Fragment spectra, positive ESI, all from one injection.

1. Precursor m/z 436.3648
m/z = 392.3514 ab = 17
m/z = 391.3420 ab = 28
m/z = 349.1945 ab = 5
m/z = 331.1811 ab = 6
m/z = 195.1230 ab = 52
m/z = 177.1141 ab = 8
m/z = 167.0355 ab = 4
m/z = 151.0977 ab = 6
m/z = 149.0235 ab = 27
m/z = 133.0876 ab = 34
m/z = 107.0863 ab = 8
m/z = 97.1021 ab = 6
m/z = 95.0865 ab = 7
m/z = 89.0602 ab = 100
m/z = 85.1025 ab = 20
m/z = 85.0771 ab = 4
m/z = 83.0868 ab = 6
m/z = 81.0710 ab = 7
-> By mass alone: 107.0863 C8H11+, 97.1021 C7H13+, 95.0865 C7H11+, 89.0602 C4H9O2+, 81.0710 C6H9+. Retention time: 354 s.

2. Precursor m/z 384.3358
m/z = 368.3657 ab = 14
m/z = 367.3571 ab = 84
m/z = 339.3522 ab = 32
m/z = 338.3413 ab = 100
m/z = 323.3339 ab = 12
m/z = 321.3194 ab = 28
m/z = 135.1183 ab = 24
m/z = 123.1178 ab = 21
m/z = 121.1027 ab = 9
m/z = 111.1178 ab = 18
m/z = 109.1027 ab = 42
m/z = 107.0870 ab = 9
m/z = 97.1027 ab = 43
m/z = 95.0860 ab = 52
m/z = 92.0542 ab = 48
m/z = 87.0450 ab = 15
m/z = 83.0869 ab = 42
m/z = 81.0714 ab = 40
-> By mass alone: 111.1178 C8H15+, 95.0860 C7H11+, 87.0450 C4H7O2+. Retention time: 367 s.

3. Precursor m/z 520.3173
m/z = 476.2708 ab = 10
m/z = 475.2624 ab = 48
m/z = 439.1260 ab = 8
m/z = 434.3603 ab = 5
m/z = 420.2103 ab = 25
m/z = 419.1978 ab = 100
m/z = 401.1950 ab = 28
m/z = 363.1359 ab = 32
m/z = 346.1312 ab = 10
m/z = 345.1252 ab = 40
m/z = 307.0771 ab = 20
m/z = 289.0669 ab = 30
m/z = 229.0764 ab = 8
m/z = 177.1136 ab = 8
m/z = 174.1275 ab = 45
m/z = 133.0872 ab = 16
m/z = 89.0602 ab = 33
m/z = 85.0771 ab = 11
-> Losses from the precursor: C2H7N to 475.2624. By mass alone: 174.1275 C12H16N+, 133.0872 C6H13O3+, 89.0602 C4H9O2+, 85.0771 C4H9N2+. Retention time: 344 s.

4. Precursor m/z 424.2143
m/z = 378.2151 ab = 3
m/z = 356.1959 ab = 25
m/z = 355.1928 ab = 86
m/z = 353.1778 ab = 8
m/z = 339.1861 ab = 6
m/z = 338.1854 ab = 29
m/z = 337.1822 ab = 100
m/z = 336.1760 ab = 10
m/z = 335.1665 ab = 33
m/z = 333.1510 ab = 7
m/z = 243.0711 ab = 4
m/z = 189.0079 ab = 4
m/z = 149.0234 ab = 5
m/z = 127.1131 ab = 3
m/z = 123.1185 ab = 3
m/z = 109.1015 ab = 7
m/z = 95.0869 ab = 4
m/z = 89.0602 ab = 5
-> By mass alone: 109.1015 C8H13+, 89.0602 C4H9O2+. Retention time: 340 s.

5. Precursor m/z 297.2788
m/z = 297.2784 ab = 64 annotation = C19H37O2+ precursor
m/z = 257.2667 ab = 25
m/z = 256.2632 ab = 100
m/z = 253.2523 ab = 20 annotation = C17H33O+ loss of C2H4O
m/z = 245.2261 ab = 13 annotation = C18H29+ loss of CH8O2
m/z = 137.1325 ab = 22 annotation = C10H17+
m/z = 135.1169 ab = 16 annotation = C10H15+
m/z = 123.1170 ab = 38
m/z = 121.1013 ab = 18 annotation = C9H13+
m/z = 111.1172 ab = 20 annotation = C8H15+
m/z = 109.1015 ab = 57 annotation = C8H13+
m/z = 107.0859 ab = 15 annotation = C8H11+
m/z = 97.1016 ab = 47 annotation = C7H13+
m/z = 95.0860 ab = 70 annotation = C7H11+
m/z = 85.1018 ab = 14 annotation = C6H13+
m/z = 85.0653 ab = 17 annotation = C5H9O+
m/z = 83.0861 ab = 42 annotation = C6H11+
m/z = 81.0705 ab = 45 annotation = C6H9+
-> Ion C19H37O2+, likely [M+H]+ of C19H36O2; structure open. Retention time: 341 s.

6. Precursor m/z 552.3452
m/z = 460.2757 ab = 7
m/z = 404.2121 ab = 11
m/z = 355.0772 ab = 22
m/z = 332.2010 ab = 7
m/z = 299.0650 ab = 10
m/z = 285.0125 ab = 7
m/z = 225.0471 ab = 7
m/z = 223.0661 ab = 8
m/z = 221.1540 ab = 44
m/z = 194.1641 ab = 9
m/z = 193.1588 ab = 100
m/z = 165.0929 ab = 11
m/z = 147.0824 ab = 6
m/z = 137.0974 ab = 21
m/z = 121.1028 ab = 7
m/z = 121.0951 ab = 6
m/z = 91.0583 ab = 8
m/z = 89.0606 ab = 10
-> By mass alone: 137.0974 C9H13O+, 89.0606 C4H9O2+. Retention time: 369 s.

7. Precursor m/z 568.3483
m/z = 568.3486 ab = 60 annotation = C30H50NO9+ precursor
m/z = 371.2324 ab = 12 annotation = C19H33NO6+•
m/z = 355.2370 ab = 20 annotation = C19H33NO5+•
m/z = 354.2275 ab = 92 annotation = C19H32NO5+
m/z = 281.1750 ab = 22 annotation = C16H25O4+
m/z = 270.1694 ab = 29 annotation = C14H24NO4+
m/z = 256.1579 ab = 14
m/z = 195.1380 ab = 36 annotation = C12H19O2+
m/z = 177.1141 ab = 6
m/z = 138.1278 ab = 33
m/z = 133.0858 ab = 34 annotation = C6H13O3+
m/z = 124.1123 ab = 100
m/z = 123.1173 ab = 22
m/z = 109.1024 ab = 7 annotation = C8H13+
m/z = 100.0770 ab = 14
m/z = 95.0866 ab = 5 annotation = C7H11+
m/z = 89.0602 ab = 47 annotation = C4H9O2+
m/z = 81.0710 ab = 11 annotation = C6H9+
-> Ion formula probably C30H50NO9+. The call may need more than this one scan. Retention time: 334 s.

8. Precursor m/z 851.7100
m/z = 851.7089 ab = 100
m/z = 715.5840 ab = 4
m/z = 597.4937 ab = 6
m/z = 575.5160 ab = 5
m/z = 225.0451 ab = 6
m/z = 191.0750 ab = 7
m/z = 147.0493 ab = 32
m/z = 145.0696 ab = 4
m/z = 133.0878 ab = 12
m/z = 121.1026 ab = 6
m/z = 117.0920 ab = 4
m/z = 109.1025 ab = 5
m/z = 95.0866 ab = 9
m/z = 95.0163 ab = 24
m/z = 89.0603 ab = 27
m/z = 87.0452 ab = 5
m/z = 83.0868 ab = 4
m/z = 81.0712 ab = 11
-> Ion formula C53H96NaO6+; adduct and structure open. This scan alone may not settle the call. Retention time: 358 s.

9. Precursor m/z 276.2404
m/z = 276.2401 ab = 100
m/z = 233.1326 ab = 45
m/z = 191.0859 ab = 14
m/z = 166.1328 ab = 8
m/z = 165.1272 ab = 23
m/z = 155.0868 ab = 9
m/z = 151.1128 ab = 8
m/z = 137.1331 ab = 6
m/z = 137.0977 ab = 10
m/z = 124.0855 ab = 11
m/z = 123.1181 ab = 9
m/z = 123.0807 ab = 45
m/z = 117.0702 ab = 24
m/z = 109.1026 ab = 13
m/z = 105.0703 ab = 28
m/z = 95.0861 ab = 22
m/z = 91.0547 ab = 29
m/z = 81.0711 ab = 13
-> By mass alone: 137.1331 C10H17+, 95.0861 C7H11+. Retention time: 351 s.

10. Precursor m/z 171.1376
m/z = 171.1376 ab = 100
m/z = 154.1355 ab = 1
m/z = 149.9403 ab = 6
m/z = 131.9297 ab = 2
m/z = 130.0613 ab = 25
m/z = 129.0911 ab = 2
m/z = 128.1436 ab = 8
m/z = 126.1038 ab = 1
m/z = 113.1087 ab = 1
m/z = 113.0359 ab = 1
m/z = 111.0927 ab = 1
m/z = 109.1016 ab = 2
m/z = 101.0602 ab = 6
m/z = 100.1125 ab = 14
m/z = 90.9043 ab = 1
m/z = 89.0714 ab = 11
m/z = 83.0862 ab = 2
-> Ion formula probably C10H19O2+. Possibly formed in the source. Retention time: 343 s.

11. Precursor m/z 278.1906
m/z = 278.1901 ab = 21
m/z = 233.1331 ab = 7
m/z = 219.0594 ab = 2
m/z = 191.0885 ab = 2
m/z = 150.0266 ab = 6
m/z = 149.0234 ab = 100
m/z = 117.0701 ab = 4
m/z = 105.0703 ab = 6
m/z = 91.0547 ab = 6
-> Ion formula C20H24N+; adduct and structure open. Much of the strong signal is not assigned to this ion. Retention time: 357 s.

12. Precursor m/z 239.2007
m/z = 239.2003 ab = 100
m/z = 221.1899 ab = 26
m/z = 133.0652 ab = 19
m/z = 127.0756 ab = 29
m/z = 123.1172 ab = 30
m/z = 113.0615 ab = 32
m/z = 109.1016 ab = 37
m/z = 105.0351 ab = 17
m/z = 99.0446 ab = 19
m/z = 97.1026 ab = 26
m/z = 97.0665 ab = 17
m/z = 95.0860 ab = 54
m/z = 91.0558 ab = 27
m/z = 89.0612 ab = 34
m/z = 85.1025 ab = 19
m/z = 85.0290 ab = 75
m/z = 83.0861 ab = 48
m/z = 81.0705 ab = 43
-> Ion formula C15H27O2+; adduct and structure open. Retention time: 327 s.

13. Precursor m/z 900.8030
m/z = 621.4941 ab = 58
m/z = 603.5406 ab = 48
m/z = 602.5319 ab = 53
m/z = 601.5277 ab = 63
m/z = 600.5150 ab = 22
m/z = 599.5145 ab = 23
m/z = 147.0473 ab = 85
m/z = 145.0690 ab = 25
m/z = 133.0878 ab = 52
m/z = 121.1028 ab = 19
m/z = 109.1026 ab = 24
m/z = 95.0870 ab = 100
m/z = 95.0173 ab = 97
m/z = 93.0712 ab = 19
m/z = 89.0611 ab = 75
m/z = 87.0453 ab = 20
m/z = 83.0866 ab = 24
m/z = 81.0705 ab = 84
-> Ion formula C57H106NO6+; adduct and structure open. Retention time: 365 s.

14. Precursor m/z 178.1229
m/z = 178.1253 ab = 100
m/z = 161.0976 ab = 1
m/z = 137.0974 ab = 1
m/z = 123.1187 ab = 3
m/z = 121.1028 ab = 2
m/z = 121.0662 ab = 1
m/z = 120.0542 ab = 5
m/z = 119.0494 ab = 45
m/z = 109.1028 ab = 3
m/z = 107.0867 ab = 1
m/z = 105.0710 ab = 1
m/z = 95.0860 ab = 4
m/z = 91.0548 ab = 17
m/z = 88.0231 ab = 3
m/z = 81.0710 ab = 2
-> Tentative formulas, best first: C11H16NO+ 0.77. The first would be C11H15NO as [M+H]+. If C11H16NO+: fragment formulas: 119.0494 C8H7O+, 95.0860 C7H11+, 91.0548 C7H7+, 81.0710 C6H9+. Losses from the precursor: C3H9N to 119.0494. Retention time: 323 s.

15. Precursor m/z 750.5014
m/z = 750.4951 ab = 43 annotation = C38H72NO13+ precursor
m/z = 447.3538 ab = 8
m/z = 292.2378 ab = 9
m/z = 291.2325 ab = 48 annotation = C19H31O2+
m/z = 248.2117 ab = 6
m/z = 247.2060 ab = 51 annotation = C17H27O+
m/z = 205.1073 ab = 27 annotation = C9H17O5+
m/z = 177.1143 ab = 25
m/z = 165.0928 ab = 16
m/z = 161.0825 ab = 7
m/z = 147.0824 ab = 19
m/z = 133.0859 ab = 65 annotation = C6H13O3+
m/z = 131.0715 ab = 14 annotation = C6H11O3+
m/z = 121.0650 ab = 32 annotation = C8H9O+
m/z = 117.0921 ab = 8 annotation = C6H13O2+
m/z = 89.0602 ab = 100 annotation = C4H9O2+
m/z = 87.0447 ab = 37 annotation = C4H7O2+
m/z = 85.1017 ab = 34 annotation = C6H13+
-> Tentatively CCCCCCCCCc1ccc(OCCOCCOCCOCCOCCOCCOCCOCCOCCOCCOCCC(=O)O)cc1 or a related isomer (C38H68O13, [M+NH4]+). Retention time: 334 s.
Possible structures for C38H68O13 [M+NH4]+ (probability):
  CCCCCCCCCc1ccc(OCCOCCOCCOCCOCCOCCOCCOCCOCCOCCOCCC(=O)O)cc1 0.28
  CCCCCCCCCc1ccc(OCCOCCOCCOCCOCCOCCOCCOCCOCCOCCOCC(=O)OC)cc1 0.06
  other 0.66

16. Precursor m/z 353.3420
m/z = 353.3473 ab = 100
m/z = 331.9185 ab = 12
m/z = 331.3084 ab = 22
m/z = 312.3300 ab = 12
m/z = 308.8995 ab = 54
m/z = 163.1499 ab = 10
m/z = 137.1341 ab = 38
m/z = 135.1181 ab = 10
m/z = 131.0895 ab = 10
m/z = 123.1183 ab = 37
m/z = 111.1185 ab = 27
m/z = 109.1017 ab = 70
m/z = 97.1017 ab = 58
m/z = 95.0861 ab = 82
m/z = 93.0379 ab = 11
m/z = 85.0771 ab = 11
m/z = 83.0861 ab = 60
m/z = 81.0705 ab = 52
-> Tentative formulas, best first: C23H45O2+ 0.71. The first would be C23H44O2 as [M+H]+. If C23H45O2+: peaks explained: 135.1181 C10H15+, 109.1017 C8H13+, 97.1017 C7H13+, 95.0861 C7H11+, 83.0861 C6H11+, 81.0705 C6H9+. Retention time: 360 s.

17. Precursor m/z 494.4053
m/z = 479.5054 ab = 5
m/z = 450.3924 ab = 7
m/z = 449.3857 ab = 35 annotation = C25H53O6+ loss of CH3NO
m/z = 426.8037 ab = 6
m/z = 414.3334 ab = 13
m/z = 370.3035 ab = 5
m/z = 369.2965 ab = 42
m/z = 336.8074 ab = 7
m/z = 318.7934 ab = 5
m/z = 239.1492 ab = 34 annotation = C10H23O6+
m/z = 177.1142 ab = 13
m/z = 133.0861 ab = 72
m/z = 112.0874 ab = 9
m/z = 97.1024 ab = 6 annotation = C7H13+
m/z = 89.0602 ab = 100
m/z = 85.1025 ab = 19
m/z = 85.0771 ab = 6
m/z = 81.0711 ab = 6 annotation = C6H9+
-> Ion C26H56NO7+, likely [M+NH4]+ of C26H52O7; structure open. This scan alone may not settle the call. Retention time: 359 s.

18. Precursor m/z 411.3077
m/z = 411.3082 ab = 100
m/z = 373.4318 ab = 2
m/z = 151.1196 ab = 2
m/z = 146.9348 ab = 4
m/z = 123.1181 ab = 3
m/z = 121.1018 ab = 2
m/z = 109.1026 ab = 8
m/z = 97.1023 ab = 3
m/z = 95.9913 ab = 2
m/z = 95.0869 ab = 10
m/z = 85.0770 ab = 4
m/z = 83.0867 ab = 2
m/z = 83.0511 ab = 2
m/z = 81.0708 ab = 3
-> By mass alone: 121.1018 C9H13+, 97.1023 C7H13+, 85.0770 C4H9N2+, 81.0708 C6H9+. Retention time: 353 s.

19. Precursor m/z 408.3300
m/z = 364.3192 ab = 3
m/z = 363.3117 ab = 17 annotation = C20H43O5+ loss of CH3NO
m/z = 196.1260 ab = 10
m/z = 195.1228 ab = 87 annotation = C8H19O5+
m/z = 177.1120 ab = 10
m/z = 151.0983 ab = 7
m/z = 149.0249 ab = 6
m/z = 133.0861 ab = 48
m/z = 123.1183 ab = 6
m/z = 121.1022 ab = 2
m/z = 109.1028 ab = 9
m/z = 107.0718 ab = 7
m/z = 95.0869 ab = 8
m/z = 90.0643 ab = 6
m/z = 89.0603 ab = 100
m/z = 85.1018 ab = 11 annotation = C6H13+
m/z = 83.0869 ab = 6
m/z = 81.0711 ab = 5 annotation = C6H9+
-> Tentatively 2-[2-[2-(2-dodecoxyethoxy)ethoxy]ethoxy]ethyl formate, CCCCCCCCCCCCOCCOCCOCCOCCOC=O or a related isomer (C21H42O6, [M+NH4]+). Retention time: 344 s.
Possible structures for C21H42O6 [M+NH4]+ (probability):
  2-[2-[2-(2-dodecoxyethoxy)ethoxy]ethoxy]ethyl formate, CCCCCCCCCCCCOCCOCCOCCOCCOC=O 0.54
  other 0.46

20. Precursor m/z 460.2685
m/z = 425.3341 ab = 6
m/z = 415.2181 ab = 5
m/z = 403.2090 ab = 4
m/z = 347.1801 ab = 2
m/z = 313.2732 ab = 8
m/z = 295.2303 ab = 2
m/z = 291.0835 ab = 2
m/z = 281.1411 ab = 2
m/z = 187.0985 ab = 4
m/z = 135.0806 ab = 25 annotation = C9H11O+
m/z = 129.0555 ab = 3
m/z = 121.1024 ab = 2
m/z = 120.0891 ab = 12
m/z = 119.0858 ab = 100 annotation = C9H11+
m/z = 109.1024 ab = 5 annotation = C8H13+
m/z = 107.0868 ab = 6 annotation = C8H11+
m/z = 95.0868 ab = 4 annotation = C7H11+
m/z = 85.1022 ab = 2
-> Ion formula probably C26H38NO6+. This scan alone may not settle the call. Retention time: 351 s.

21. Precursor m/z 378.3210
m/z = 361.3133 ab = 12
m/z = 338.3471 ab = 12
m/z = 179.0926 ab = 17 annotation = C7H15O5+
m/z = 151.0966 ab = 70 annotation = C6H15O4+
m/z = 149.1335 ab = 13 annotation = C11H17+
m/z = 135.1187 ab = 25
m/z = 133.0872 ab = 27
m/z = 123.1184 ab = 31
m/z = 121.1025 ab = 12 annotation = C9H13+
m/z = 111.1183 ab = 22
m/z = 109.1015 ab = 63 annotation = C8H13+
m/z = 107.0870 ab = 24
m/z = 97.1025 ab = 31
m/z = 95.0859 ab = 63 annotation = C7H11+
m/z = 89.0602 ab = 100
m/z = 85.1019 ab = 39 annotation = C6H13+
m/z = 83.0861 ab = 40 annotation = C6H11+
m/z = 81.0704 ab = 37 annotation = C6H9+
-> Ion C20H44NO5+, likely [M+NH4]+ of C20H40O5; structure open. Retention time: 350 s.

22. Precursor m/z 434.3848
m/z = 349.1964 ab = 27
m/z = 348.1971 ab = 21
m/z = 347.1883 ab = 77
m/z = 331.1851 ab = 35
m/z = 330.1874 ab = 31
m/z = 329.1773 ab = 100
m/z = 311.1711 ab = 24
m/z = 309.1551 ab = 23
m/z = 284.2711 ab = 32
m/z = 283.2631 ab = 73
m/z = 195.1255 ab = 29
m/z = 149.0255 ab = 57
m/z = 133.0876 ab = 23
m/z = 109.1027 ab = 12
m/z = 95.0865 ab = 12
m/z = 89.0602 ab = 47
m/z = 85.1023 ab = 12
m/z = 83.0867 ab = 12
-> Ion formula probably C24H52NO5+. This scan alone may not settle the call. Much of the strong signal is not assigned to this ion. Retention time: 352 s.

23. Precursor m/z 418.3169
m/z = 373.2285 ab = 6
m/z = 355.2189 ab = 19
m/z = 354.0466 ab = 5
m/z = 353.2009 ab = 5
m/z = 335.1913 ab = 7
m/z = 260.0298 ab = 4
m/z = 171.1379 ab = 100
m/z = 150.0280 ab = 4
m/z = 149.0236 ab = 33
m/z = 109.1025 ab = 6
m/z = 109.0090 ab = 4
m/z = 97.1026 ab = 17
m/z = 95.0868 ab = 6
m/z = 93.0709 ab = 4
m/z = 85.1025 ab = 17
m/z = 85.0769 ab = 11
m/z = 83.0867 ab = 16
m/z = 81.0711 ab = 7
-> By mass alone: 85.0769 C4H9N2+, 83.0867 C6H11+. Retention time: 363 s.

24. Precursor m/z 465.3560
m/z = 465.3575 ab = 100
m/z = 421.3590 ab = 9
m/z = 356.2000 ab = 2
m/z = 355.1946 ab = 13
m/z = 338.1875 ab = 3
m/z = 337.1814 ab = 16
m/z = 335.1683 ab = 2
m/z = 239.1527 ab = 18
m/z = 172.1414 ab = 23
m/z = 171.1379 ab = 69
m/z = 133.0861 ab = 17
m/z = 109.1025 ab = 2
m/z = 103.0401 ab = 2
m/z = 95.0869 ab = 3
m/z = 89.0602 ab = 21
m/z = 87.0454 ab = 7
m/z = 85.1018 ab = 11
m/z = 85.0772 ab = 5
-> By mass alone: 89.0602 C4H9O2+, 85.1018 C6H13+. Retention time: 343 s.

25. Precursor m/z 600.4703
m/z = 583.4503 ab = 3
m/z = 415.2550 ab = 13 annotation = C18H39O10+
m/z = 283.2659 ab = 2
m/z = 257.2513 ab = 8
m/z = 221.1410 ab = 3
m/z = 177.1122 ab = 23 annotation = C8H17O4+
m/z = 159.0661 ab = 5 annotation = C7H11O4+
m/z = 133.0861 ab = 63 annotation = C6H13O3+
m/z = 124.1123 ab = 15
m/z = 123.1183 ab = 8
m/z = 117.0922 ab = 5 annotation = C6H13O2+
m/z = 100.0772 ab = 6
m/z = 97.1027 ab = 6
m/z = 95.0866 ab = 5 annotation = C7H11+
m/z = 90.0644 ab = 2
m/z = 89.0602 ab = 100 annotation = C4H9O2+
m/z = 87.0455 ab = 7
m/z = 85.1017 ab = 15 annotation = C6H13+
-> Likely Polidocanol, CCCCCCCCCCCCOCCOCCOCCOCCOCCOCCOCCOCCOCCO or a close isomer (C30H62O10, [M+NH4]+). This scan alone may not settle the call. Retention time: 331 s.
Possible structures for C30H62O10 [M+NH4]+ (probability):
  Polidocanol, CCCCCCCCCCCCOCCOCCOCCOCCOCCOCCOCCOCCOCCO 0.72
  CCCCCCCCCCCCC(O)COCCOCCOCCOCCOCCOCCOCCOCCO 0.03
  other 0.25

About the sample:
Listed for the study as a whole: Homo sapiens, environmental samples
Mass spectrometer: Orbitrap (Q-Exactive)
Study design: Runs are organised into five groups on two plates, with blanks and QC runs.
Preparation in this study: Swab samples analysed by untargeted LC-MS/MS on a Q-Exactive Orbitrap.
Sample: material: swab
Repository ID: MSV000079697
